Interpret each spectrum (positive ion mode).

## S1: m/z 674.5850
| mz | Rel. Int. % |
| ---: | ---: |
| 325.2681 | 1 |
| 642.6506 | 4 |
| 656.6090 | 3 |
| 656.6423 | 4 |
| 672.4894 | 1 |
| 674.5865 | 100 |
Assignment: Composition C41H81KNO3+; not identified further. This ion alone may not settle the call. Eluted at 525 s.

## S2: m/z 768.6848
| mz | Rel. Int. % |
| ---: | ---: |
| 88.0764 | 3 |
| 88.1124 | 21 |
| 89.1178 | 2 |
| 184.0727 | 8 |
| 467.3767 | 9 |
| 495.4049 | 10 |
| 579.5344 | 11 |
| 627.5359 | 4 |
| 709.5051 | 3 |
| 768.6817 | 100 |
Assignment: Small ions: 88.1124 C5H14N+, 88.0764 C4H10NO+. No confident formula. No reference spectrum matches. Eluted at 525 s.

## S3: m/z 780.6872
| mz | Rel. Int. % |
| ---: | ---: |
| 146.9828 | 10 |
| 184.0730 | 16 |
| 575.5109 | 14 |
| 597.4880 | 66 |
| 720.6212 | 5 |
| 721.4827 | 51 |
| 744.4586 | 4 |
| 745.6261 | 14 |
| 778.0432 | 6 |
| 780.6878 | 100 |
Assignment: No confident formula. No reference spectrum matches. Eluted at 527 s.

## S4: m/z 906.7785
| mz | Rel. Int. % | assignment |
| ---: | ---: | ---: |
| 184.0728 | 7 | C9H12O4+• |
| 491.3725 | 5 | C30H51O5+ |
| 577.5193 | 22 | C37H69O4+ |
| 589.4833 | 18 | C37H65O5+ |
| 615.5007 | 28 |  |
| 747.6133 | 12 | C46H83O7+ |
| 853.7393 | 5 |  |
| 871.7404 | 17 | C55H99O7+ (loss of H2O + NH3) |
| 891.7091 | 16 |  |
| 906.7772 | 100 | precursor |
Assignment: Composition C55H104NO8+; not identified further. Class: Glycerolipids. Estimated probability 0.99. Eluted at 528 s.

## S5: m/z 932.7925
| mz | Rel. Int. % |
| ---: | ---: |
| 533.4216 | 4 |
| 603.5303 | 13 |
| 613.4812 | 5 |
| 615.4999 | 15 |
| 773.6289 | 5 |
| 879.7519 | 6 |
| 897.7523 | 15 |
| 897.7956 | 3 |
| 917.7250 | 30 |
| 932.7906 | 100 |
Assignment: Mass differences fit H2O + NH3 to 897.7523. No confident formula. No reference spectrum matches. Eluted at 533 s.

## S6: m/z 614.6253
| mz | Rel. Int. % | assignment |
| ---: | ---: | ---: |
| 264.2685 | 80 | C18H34N+ |
| 614.6250 | 100 | precursor |
Assignment: Ion formula probably C42H80NO+. A better scan would help confirm this. Estimated probability 0.70. Eluted at 537 s.

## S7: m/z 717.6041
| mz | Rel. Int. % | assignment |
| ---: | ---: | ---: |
| 184.0725 | 19 | C9H12O4+• |
| 261.2225 | 5 | C18H29O+ |
| 317.2027 | 5 |  |
| 361.3049 | 6 |  |
| 439.3721 | 4 |  |
| 461.3661 | 8 |  |
| 686.5533 | 9 |  |
| 686.6479 | 34 |  |
| 699.5818 | 3 |  |
| 700.5970 | 100 | C45H80O5+• |
Assignment: Ion formula probably C45H81O6+. Estimated probability 0.76. Eluted at 543 s.

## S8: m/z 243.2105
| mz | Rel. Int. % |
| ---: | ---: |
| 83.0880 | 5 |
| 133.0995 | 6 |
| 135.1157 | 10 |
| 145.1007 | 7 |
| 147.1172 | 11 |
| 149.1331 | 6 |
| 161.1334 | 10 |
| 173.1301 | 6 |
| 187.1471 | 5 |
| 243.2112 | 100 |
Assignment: Mass differences fit C4H8 to 187.1471. Small ions: 149.1331 C11H17+, 147.1172 C11H15+, 145.1007 C11H13+. No confident formula. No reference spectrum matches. Eluted at 552 s.

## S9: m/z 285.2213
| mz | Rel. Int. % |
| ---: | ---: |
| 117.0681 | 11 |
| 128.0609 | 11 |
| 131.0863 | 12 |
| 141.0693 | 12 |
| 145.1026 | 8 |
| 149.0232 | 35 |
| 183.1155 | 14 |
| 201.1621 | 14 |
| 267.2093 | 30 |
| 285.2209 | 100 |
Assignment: Composition C20H29O+; not identified further. Eluted at 552 s.

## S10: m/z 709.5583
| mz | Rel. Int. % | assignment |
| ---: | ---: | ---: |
| 295.2278 | 1 | C18H31O3+ |
| 296.2303 | 1 |  |
| 341.2085 | 13 | C20H30NaO3+ |
| 367.3385 | 1 |  |
| 369.3509 | 5 |  |
| 370.3564 | 6 |  |
| 674.5934 | 3 |  |
| 709.5536 | 100 | precursor |
Assignment: C47H74NaO3+; most likely C47H74O3 as [M+Na]+. No structure assigned. A better scan would help confirm this. Estimated probability 0.73. Eluted at 565 s.

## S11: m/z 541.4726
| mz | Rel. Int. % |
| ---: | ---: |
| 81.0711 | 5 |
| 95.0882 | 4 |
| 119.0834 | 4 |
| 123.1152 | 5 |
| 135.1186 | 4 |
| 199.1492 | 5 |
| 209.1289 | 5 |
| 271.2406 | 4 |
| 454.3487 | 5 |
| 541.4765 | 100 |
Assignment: The ion at 271.2406 would be the monomer if this is a proton-bound dimer. No confident formula. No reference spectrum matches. Eluted at 580 s.

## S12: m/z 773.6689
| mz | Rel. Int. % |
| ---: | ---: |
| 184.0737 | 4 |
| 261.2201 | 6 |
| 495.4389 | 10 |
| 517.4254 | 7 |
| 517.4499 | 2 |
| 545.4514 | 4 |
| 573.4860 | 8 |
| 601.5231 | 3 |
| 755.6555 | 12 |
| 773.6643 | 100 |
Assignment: Mass differences fit H2O to 755.6555. No confident formula. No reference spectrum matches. Eluted at 581 s.

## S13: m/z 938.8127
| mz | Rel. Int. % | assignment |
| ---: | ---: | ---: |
| 88.0764 | 19 |  |
| 88.1125 | 41 |  |
| 549.4929 | 17 | C38H63NO+• |
| 577.5151 | 20 |  |
| 601.5245 | 30 |  |
| 603.5405 | 57 |  |
| 623.5017 | 26 | C41H67O4+ |
| 625.5223 | 69 | C41H69O4+ |
| 627.5419 | 100 |  |
| 921.7560 | 60 |  |
Assignment: Composition C60H108NO6+; not identified further. Class: Glycerolipids. A better scan would help confirm this. Estimated probability 0.96. Eluted at 594 s.

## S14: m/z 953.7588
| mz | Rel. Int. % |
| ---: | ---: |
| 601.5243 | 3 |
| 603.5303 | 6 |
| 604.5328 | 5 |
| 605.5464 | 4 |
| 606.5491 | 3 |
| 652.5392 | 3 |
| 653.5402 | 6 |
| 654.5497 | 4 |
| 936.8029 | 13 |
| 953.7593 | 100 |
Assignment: Composition C61H102NaO6+; not identified further. This ion alone may not settle the call. Eluted at 623 s.

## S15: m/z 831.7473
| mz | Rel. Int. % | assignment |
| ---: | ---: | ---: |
| 313.2758 | 1 |  |
| 547.4602 | 1 |  |
| 549.4897 | 8 | C35H65O4+ |
| 551.5031 | 12 | C35H67O4+ |
| 575.5078 | 24 |  |
| 577.5221 | 6 | C37H69O4+ |
| 603.5348 | 4 | C39H71O4+ |
| 813.7314 | 6 | C53H97O5+ (loss of H2O) |
| 829.1210 | 1 |  |
| 831.7455 | 100 | precursor |
Assignment: Composition C53H99O6+; not identified further. Class: Glycerolipids. Estimated probability 0.98. Eluted at 624 s.

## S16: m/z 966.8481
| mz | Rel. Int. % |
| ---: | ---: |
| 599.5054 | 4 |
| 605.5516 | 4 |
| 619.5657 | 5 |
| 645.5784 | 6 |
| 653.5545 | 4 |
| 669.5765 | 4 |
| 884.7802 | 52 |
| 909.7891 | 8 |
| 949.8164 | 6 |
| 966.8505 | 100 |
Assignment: No confident formula. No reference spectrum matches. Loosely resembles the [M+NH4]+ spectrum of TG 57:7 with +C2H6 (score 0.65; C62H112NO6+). Eluted at 646 s.

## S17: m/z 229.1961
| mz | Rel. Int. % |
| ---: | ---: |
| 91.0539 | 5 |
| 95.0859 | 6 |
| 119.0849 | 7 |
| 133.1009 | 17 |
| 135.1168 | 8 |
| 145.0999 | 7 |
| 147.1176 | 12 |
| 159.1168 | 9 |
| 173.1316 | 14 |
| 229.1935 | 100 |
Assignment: Ranked ion formulas (unconfirmed): C17H25+ (score 0.63, explains 71%). Under C17H25+: main product ions: 173.1316 C13H17+, 159.1168 C12H15+, 147.1176 C11H15+, 135.1168 C10H15+, 133.1009 C10H13+, 119.0849 C9H11+, 95.0859 C7H11+, 91.0539 C7H7+. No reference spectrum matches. Eluted at 657 s.

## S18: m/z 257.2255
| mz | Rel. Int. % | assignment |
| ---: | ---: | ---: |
| 95.0860 | 4 | C7H11+ |
| 105.0708 | 4 | C8H9+ |
| 131.0824 | 5 |  |
| 135.1175 | 10 | C10H15+ |
| 147.1149 | 11 |  |
| 149.1317 | 5 | C11H17+ |
| 161.1314 | 14 |  |
| 175.1466 | 9 |  |
| 201.1630 | 6 | C15H21+ (loss of C4H8) |
| 257.2264 | 100 | precursor |
Assignment: Composition C19H29+; not identified further. Class: Steroids and steroid derivatives. Estimated probability 1.00. Eluted at 657 s.
Possible structures (probability): Androstane-3,17-diol, CC12CCC3C(CCC4CC(O)CCC43C)C1CCC2O as [M+H-2H2O]+ (17%) | CC12CCCC1C1CC=C3CC(O)CCC3(C)C1CC2 as [M+H-H2O]+ (9%) | CC12CCCC=C1CCC1C2CCC2(C)C(O)CCC12 as [M+H-H2O]+ (9%) | something else (65%)

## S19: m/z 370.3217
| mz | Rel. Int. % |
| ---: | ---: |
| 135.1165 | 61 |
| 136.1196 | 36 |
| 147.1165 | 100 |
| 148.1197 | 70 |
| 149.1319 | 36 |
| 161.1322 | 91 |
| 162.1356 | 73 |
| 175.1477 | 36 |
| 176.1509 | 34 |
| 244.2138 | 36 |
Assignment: Small ions: 161.1322 C12H17+, 149.1319 C11H17+, 147.1165 C11H15+, 135.1165 C10H15+. No confident formula. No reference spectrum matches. Eluted at 659 s.

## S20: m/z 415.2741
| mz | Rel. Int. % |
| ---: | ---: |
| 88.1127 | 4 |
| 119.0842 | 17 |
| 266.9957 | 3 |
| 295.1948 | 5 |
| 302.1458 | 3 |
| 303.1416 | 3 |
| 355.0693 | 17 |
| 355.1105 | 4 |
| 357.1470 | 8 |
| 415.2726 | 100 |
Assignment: Small ions: 88.1127 C5H14N+. No confident formula. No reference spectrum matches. Eluted at 729 s.

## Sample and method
Preparation in this study: Serum lipid extraction.
Method: LC-QTOF positive mode
Run type: pooled QC
Dataset: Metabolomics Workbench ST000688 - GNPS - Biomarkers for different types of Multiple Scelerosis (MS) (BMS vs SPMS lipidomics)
